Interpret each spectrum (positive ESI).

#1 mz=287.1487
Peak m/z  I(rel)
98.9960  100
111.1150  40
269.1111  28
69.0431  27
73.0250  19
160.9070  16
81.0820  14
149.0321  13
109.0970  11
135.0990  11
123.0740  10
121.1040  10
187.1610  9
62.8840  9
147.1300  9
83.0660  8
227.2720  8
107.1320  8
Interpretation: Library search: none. Formula: undetermined. RT = 37.9 min

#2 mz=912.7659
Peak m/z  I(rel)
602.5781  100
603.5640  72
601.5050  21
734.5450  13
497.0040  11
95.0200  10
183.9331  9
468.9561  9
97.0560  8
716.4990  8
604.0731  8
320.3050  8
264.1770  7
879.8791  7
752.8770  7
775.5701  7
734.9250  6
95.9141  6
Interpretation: Tentative composition C57H102NO7+. This ion alone may not settle the call. Estimated probability 0.73. RT = 37.9 min.
Annotated peaks: 601.5050: C38H67NO4+• | 602.5781: C44H74+•

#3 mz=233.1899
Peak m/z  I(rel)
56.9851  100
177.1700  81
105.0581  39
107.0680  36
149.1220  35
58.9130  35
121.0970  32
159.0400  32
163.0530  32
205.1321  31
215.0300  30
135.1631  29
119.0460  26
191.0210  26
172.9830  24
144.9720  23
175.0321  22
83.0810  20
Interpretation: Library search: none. Formula: undetermined. RT = 37.9 min

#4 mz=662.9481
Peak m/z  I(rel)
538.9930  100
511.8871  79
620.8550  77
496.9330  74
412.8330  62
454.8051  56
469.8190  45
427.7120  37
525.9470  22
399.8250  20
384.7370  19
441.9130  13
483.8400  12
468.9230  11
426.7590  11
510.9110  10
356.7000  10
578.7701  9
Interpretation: Reads as inorganic or metal-containing ion. Estimated probability 0.65. RT = 37.9 min

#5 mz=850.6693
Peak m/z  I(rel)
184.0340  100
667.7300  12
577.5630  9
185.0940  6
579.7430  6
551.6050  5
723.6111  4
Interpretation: Tentative composition C50H93NO7P+. Much of the strong signal is not assigned to this ion. RT = 37.9 min

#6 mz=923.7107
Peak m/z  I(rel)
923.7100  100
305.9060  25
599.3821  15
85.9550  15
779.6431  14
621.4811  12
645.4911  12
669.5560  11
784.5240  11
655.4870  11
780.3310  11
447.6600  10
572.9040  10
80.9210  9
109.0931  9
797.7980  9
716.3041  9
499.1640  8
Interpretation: Tentative composition C59H96NaO6+. This ion alone may not settle the call. RT = 37.9 min

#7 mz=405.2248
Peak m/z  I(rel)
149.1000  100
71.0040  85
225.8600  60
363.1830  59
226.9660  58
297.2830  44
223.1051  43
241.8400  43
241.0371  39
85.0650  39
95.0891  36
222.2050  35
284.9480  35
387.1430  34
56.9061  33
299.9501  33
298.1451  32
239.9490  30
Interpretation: Tentative composition C21H34NaO6+. This ion alone may not settle the call. Much of the strong signal is not assigned to this ion. RT = 37.9 min

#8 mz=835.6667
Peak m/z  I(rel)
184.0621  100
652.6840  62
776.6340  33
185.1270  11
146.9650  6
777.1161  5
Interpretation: Likely the lipid SM 42:2;O2 (C47H93N2O6P, [M+Na]+). This ion alone may not settle the call. Estimated probability 0.87. RT = 37.9 min.
Annotated peaks: 185.1270: C9H17N2O2+

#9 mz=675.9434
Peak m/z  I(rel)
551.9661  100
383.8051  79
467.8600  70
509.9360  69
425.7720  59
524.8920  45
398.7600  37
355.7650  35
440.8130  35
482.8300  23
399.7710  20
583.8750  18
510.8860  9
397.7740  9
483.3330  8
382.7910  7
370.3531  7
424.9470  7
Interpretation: Reads as inorganic or metal-containing ion. Estimated probability 0.65. RT = 37.9 min

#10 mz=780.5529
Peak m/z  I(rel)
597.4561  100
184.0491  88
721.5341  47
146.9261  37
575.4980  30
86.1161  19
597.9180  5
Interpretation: Tentative composition C42H80NNaO8P+. Likely class: Glycerophospholipids. This scan alone may not settle the call. Estimated probability 0.90. RT = 37.9 min.
Annotated peaks: 575.4980: C35H68NaO4+

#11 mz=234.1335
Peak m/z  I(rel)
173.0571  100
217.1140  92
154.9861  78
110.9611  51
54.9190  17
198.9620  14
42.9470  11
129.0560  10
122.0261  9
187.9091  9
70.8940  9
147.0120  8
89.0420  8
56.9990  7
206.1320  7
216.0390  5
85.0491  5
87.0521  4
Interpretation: Tentative composition C10H20NO5+. This scan alone may not settle the call. Much of the strong signal is not assigned to this ion. RT = 37.9 min

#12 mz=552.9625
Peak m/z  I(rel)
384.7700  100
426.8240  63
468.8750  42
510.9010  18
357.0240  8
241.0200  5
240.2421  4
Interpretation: Reads as inorganic or metal-containing ion. Estimated probability 0.65. RT = 37.9 min

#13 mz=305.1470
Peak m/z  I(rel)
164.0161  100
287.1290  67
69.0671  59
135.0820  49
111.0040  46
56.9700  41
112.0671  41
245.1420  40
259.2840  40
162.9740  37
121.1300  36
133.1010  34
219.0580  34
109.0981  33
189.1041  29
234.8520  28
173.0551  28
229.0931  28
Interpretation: Tentative composition C14H22N2NaO4+. This ion alone may not settle the call. Much of the strong signal is not assigned to this ion. RT = 37.9 min

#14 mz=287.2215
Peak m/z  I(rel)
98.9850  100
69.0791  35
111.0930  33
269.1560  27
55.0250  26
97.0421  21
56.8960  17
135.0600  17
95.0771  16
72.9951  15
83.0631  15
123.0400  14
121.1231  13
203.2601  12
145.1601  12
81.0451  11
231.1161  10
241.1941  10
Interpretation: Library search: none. Formula: undetermined. RT = 37.9 min

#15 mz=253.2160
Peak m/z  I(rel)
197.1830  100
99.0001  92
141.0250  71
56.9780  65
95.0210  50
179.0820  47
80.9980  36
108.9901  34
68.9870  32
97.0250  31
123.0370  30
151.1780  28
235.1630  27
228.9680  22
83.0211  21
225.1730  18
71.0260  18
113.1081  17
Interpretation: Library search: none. Formula: undetermined. RT = 37.9 min

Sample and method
Sample origin: Homo sapiens
Acquired on: Orbitrap Eclipse
Preparation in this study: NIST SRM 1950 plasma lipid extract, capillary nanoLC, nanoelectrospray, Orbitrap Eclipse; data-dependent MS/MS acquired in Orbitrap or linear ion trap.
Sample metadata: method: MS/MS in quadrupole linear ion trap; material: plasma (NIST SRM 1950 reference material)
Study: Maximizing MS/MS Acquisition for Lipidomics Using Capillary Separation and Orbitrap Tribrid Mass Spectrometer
Keywords: lipidomics, nanoLC, tribrid instrument
